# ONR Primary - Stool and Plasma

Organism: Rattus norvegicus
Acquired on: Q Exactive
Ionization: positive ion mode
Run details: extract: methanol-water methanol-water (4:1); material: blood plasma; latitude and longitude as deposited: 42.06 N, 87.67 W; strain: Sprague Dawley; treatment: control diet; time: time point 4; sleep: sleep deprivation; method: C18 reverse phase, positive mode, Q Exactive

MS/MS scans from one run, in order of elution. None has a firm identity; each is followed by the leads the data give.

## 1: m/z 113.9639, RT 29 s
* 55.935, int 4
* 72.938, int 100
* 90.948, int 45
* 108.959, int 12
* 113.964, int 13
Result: Reads as iron adduct ion (FeC2H4NO+).

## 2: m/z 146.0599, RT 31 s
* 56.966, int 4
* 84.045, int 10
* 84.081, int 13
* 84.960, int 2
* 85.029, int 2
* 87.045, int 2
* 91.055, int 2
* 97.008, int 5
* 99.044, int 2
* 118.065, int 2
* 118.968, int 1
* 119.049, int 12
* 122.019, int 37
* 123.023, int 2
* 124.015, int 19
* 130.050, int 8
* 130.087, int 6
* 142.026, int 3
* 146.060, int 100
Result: The ion is C9H8NO+. A better scan would help confirm this.

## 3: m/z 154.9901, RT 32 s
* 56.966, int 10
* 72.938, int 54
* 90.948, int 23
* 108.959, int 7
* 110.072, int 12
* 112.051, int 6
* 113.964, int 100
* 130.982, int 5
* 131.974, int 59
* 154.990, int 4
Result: Likely inorganic or metal-containing ion.

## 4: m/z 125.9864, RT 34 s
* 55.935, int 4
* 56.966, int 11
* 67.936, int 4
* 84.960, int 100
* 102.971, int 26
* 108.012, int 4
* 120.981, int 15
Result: Reads as calcium adduct ion (CaC3H4NO2+).

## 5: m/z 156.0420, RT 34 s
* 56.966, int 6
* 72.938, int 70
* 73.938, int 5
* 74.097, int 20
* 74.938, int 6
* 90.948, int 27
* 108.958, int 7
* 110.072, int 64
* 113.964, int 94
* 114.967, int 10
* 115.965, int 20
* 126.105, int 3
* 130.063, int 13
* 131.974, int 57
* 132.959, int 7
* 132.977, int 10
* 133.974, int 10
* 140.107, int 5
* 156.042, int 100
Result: Unknown.

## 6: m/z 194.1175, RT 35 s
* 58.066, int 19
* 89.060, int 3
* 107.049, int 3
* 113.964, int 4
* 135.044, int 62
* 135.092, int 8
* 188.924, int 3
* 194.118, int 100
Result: [M]+ of C11H16NO2; best candidate, uncertain: (4-carboxyphenyl)methyl-trimethylazanium, C[N+](C)(C)Cc1ccc(C(=O)O)cc1.
Candidates for C11H16NO2 [M]+, with the chance of each: (4-carboxyphenyl)methyl-trimethylazanium, C[N+](C)(C)Cc1ccc(C(=O)O)cc1, p=56% | (3-carboxyphenyl)methyl-trimethylazanium, C[N+](C)(C)Cc1cccc(C(=O)O)c1, p=6% | none of these, p=38%
Annotated peaks: m/z 58.066 C3H8N+ (C8H8O2 lost) | m/z 107.049 C7H7O+ (C4H9NO lost) | m/z 135.044 C8H7O2+ (C3H9N lost) | m/z 194.118 C11H16NO2+ precursor

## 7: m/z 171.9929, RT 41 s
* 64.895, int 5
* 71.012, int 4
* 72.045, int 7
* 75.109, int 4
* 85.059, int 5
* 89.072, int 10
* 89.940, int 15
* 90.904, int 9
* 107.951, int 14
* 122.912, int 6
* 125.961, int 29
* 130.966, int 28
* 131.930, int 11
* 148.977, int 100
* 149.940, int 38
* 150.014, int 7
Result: Likely inorganic or metal-containing ion.

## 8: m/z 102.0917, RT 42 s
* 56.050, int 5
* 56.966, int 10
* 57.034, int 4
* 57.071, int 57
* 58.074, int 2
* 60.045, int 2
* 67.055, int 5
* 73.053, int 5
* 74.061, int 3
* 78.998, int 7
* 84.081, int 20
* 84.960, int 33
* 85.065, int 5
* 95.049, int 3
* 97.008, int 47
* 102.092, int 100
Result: The ion is C5H12NO+.

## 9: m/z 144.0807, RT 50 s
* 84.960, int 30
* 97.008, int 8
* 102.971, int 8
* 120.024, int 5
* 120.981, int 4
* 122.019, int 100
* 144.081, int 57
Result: The ion is C10H10N+. May be an in-source fragment. Some main peaks are unassigned, so the spectrum may be mixed.

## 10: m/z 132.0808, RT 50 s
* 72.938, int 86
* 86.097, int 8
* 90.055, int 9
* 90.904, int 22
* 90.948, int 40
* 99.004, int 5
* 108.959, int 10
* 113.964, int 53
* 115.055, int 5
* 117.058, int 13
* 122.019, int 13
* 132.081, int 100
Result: Best ion formula, uncertain: C9H10N+. Some main peaks are unassigned, so the spectrum may be mixed.

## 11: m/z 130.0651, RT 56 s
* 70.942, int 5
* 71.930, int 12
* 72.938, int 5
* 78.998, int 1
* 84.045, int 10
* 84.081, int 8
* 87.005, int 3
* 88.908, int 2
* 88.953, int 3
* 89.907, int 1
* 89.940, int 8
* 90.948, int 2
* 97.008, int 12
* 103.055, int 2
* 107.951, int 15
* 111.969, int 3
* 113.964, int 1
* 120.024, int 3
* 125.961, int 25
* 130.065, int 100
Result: Best ion formula, uncertain: C9H8N+.

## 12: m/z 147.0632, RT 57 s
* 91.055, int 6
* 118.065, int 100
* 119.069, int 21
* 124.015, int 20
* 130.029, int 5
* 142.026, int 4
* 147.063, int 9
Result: Unknown.

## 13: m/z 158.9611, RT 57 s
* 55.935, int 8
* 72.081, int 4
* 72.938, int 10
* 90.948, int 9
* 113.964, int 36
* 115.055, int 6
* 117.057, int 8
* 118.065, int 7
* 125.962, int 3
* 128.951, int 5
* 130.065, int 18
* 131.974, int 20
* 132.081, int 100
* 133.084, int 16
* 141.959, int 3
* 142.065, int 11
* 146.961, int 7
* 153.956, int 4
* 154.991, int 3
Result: Reads as iron adduct ion (FeC3H5NO3+). A better scan would help confirm this.

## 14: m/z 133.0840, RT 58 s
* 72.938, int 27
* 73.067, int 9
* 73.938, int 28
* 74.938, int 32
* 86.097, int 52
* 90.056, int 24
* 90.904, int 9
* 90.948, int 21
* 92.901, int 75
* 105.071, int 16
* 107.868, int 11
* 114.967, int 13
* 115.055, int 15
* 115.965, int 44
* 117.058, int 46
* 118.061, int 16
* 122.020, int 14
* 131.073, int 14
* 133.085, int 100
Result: Best ion formula, uncertain: C9H10N+. What was isolated is the M+1 isotope of that ion.

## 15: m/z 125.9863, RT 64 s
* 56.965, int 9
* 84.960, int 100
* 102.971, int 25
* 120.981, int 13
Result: Reads as calcium adduct ion (CaC3H4NO2+).

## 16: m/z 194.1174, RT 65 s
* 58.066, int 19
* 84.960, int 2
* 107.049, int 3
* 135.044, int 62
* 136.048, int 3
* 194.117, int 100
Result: [M]+ of C11H16NO2; best candidate, uncertain: (4-carboxyphenyl)methyl-trimethylazanium, C[N+](C)(C)Cc1ccc(C(=O)O)cc1.
Candidates for C11H16NO2 [M]+, with the chance of each: (4-carboxyphenyl)methyl-trimethylazanium, C[N+](C)(C)Cc1ccc(C(=O)O)cc1, p=58% | (3-carboxyphenyl)methyl-trimethylazanium, C[N+](C)(C)Cc1cccc(C(=O)O)c1, p=6% | none of these, p=36%
Annotated peaks: m/z 58.066 C3H8N+ (C8H8O2 lost) | m/z 107.049 C7H7O+ (C4H9NO lost) | m/z 135.044 C8H7O2+ (C3H9N lost) | m/z 194.117 C11H16NO2+ precursor
